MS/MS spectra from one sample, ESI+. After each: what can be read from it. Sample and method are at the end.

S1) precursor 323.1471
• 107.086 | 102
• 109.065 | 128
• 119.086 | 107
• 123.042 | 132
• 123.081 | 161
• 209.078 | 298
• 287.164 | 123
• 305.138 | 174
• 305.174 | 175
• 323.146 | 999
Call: Ion C15H24NaO6+, likely [M+Na]+ of C15H24O6; structure open. This scan alone may not settle the call. tR 6.1 min.
Assigned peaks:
- 107.086 = C8H11+
- 109.065 = C7H9O+
- 119.086 = C9H11+
- 123.042 = C5H8NaO2+
- 209.078 = C9H14NaO4+
- 323.146 = C15H24NaO6+ precursor

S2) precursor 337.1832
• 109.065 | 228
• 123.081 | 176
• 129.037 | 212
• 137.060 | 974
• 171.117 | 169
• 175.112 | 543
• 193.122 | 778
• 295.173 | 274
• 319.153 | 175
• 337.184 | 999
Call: Neutral losses: C2H2O to 295.173. Tentative formulas, best first: C19H29O3S+ 0.83. If C19H29O3S+: peaks explained: 295.173 C17H27O2S+, 193.122 C12H17O2+, 175.112 C12H15O+, 171.117 C13H15+, 137.060 C8H9O2+, 129.037 C6H9OS+, 109.065 C7H9O+. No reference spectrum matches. tR 6.0 min.

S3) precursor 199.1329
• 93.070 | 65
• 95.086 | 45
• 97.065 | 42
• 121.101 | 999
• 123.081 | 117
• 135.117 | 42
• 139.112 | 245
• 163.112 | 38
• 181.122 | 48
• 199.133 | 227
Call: Ion C11H19O3+, likely [M+H]+ of C11H18O3; structure open. This scan alone may not settle the call. tR 5.9 min.
Assigned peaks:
- 93.070 = C7H9+
- 95.086 = C7H11+
- 97.065 = C6H9O+
- 139.112 = C9H15O+ (loss of C2H4O2)
- 181.122 = C11H17O2+ (loss of H2O)
- 199.133 = C11H19O3+ precursor

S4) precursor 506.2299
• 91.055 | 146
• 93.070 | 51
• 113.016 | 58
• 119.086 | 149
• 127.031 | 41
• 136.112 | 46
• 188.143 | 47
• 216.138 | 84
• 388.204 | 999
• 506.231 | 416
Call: Fragments with one fitting formula: 119.086 C9H11+, 93.070 C7H9+, 91.055 C7H7+. Tentative formulas, best first: C26H37NO7P+ 0.39. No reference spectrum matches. tR 6.2 min.

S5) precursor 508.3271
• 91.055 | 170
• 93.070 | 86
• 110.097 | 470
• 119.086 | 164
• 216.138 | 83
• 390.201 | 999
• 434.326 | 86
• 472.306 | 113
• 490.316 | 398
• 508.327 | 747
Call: Ion C28H46NO7+, likely [M+H]+ of C28H45NO7; structure open. This scan alone may not settle the call. tR 6.3 min.
Assigned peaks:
- 91.055 = C7H7+
- 93.070 = C7H9+
- 110.097 = C7H12N+
- 119.086 = C9H11+
- 216.138 = C14H18NO+
- 472.306 = C28H42NO5+ (loss of 2 H2O)
- 490.316 = C28H44NO6+ (loss of H2O)
- 508.327 = C28H46NO7+ precursor

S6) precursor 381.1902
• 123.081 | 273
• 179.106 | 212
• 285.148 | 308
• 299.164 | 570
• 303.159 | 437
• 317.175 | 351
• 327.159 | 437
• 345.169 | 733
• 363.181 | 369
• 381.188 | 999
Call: Neutral losses: H2O to 363.181, 2 H2O to 345.169, 3 H2O to 327.159, CH2O2 + H2O to 317.175. No formula scored well. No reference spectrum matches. tR 6.1 min.

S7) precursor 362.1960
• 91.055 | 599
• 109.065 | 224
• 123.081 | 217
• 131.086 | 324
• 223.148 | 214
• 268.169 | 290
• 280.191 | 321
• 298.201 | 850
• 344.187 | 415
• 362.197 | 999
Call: Ion formula C20H28NO5+; adduct and structure open. tR 6.0 min.
Assigned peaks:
- 91.055 = C7H7+
- 109.065 = C7H9O+
- 131.086 = C10H11+
- 223.148 = C17H19+
- 268.169 = C18H22NO+ (loss of C2H6O4)
- 280.191 = C16H26NO3+ (loss of C4H2O2)
- 344.187 = C20H26NO4+ (loss of H2O)
- 362.197 = C20H28NO5+ precursor

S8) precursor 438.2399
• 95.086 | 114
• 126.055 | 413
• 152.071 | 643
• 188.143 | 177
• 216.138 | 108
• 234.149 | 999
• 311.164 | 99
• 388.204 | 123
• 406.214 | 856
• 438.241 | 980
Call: Neutral losses: CH4O to 406.214. Fragments with one fitting formula: 152.071 C8H10NO2+, 126.055 C6H8NO2+, 95.086 C7H11+. No formula scored well. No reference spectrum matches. tR 6.2 min.

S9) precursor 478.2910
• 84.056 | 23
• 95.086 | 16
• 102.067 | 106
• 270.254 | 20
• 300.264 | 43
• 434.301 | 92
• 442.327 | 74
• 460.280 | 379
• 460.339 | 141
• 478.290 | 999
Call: Ion C25H40N3O6+, likely [M+H]+ of C25H39N3O6; structure open. tR 6.0 min.

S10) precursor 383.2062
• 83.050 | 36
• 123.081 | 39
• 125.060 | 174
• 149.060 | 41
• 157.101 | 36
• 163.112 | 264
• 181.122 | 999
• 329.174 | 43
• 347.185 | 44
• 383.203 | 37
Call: Ion C20H31O7+, likely [M+H]+ of C20H30O7; structure open. tR 6.2 min.
Assigned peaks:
- 125.060 = C7H9O2+
- 149.060 = C9H9O2+
- 163.112 = C11H15O+
- 181.122 = C11H17O2+

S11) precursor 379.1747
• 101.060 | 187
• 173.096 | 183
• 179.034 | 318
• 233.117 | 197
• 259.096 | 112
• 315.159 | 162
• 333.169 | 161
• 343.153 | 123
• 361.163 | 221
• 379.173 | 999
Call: Neutral losses: CH2O2 to 333.169, CH2O2 + H2O to 315.159, C6H10O4 to 233.117. Fragments with one fitting formula: 101.060 C5H9O2+. No formula scored well. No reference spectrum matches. tR 6.0 min.

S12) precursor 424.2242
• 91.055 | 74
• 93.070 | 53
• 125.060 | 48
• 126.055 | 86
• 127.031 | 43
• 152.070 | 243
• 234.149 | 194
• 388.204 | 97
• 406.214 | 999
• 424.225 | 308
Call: Ion C23H35ClNO4+, likely [M+H]+ of C23H34ClNO4; structure open. tR 6.1 min.
Assigned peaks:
- 91.055 = C7H7+
- 93.070 = C7H9+
- 125.060 = C7H9O2+
- 126.055 = C6H8NO2+
- 127.031 = C7H8Cl+
- 152.070 = C8H10NO2+
- 234.149 = C14H20NO2+
- 388.204 = C23H31ClNO2+ (loss of 2 H2O)
- 406.214 = C23H33ClNO3+ (loss of H2O)
- 424.225 = C23H35ClNO4+ precursor

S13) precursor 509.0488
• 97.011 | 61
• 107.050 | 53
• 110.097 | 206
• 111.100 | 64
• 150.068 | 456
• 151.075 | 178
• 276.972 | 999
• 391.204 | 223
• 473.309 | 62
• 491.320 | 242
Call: Fragments with one fitting formula: 110.097 C7H12N+, 107.050 C7H7O+. No formula scored well. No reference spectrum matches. tR 6.2 min.

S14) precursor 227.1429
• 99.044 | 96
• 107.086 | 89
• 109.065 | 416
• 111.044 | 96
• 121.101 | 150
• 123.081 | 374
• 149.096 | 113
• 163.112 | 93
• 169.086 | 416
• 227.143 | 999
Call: Ion C16H19O+, likely [M+H]+ of C16H18O; structure open. tR 5.9 min.
Assigned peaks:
- 107.086 = C8H11+
- 109.065 = C7H9O+
- 149.096 = C10H13O+ (loss of C6H6)
- 163.112 = C11H15O+ (loss of C5H4)
- 227.143 = C16H19O+ precursor

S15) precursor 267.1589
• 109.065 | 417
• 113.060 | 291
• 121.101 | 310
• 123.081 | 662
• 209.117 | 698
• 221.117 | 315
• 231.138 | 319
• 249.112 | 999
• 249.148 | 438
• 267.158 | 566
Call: Neutral losses: H2O to 249.148, 2 H2O to 231.138, C2H6O to 221.117. Fragments with one fitting formula: 113.060 C6H9O2+, 109.065 C7H9O+. No formula scored well. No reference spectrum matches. tR 6.0 min.

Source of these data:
Source given for the study: environmental samples
MS platform: Q Exactive
Extract: PPL solid-phase extraction
Material: seawater dissolved organic matter
Study: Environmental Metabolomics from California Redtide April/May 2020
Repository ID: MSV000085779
